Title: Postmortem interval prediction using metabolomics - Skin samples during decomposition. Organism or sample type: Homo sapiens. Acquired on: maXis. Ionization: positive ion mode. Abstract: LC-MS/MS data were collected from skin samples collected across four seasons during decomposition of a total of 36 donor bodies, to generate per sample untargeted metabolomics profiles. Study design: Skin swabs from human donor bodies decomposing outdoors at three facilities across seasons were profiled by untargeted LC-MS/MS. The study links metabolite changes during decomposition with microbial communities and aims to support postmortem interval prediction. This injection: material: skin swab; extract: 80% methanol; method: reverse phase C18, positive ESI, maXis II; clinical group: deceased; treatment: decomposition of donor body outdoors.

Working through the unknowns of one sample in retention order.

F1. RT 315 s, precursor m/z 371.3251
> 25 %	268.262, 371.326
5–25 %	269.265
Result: Tentative composition C21H43N2O3+.
Peak formulas, by exact mass: 371.326 C21H43N2O3+ (precursor) | 268.262 C17H34NO+

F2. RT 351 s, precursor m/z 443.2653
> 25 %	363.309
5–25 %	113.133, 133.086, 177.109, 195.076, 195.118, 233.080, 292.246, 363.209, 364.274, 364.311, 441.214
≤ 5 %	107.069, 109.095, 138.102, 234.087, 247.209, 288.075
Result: [M+H]+ of C20H42O8S; a weak lead is CCCCCCCCCCCCOCCOCCOCCOCCOS(=O)(=O)O or something close to it. Class: Organic sulfuric acids and derivatives. This scan alone may not settle the call.
Peak formulas, by exact mass: 363.309 C20H43O5+ (loss of SO3) | 247.209 C14H31OS+ | 133.086 C6H13O3+ | 113.133 C8H17+ | 107.069 C4H11O3+
Possible structures for C20H42O8S [M+H]+ (probability): CCCCCCCCCCCCOCCOCCOCCOCCOS(=O)(=O)O, p=0.68 | not listed, p=0.32

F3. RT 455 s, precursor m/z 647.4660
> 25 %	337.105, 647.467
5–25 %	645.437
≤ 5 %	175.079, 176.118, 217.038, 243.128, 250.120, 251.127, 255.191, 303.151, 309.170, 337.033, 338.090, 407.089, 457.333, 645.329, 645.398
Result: Candidate ion formulas, none certain: C34H67N2O7S+ (71% of fragment height). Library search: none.

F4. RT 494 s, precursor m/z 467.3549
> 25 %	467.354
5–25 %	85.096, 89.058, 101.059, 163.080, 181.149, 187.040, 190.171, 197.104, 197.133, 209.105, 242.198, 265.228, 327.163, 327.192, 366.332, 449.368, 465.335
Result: Small ions: 89.058 C4H9O2+. Formula: undetermined. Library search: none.
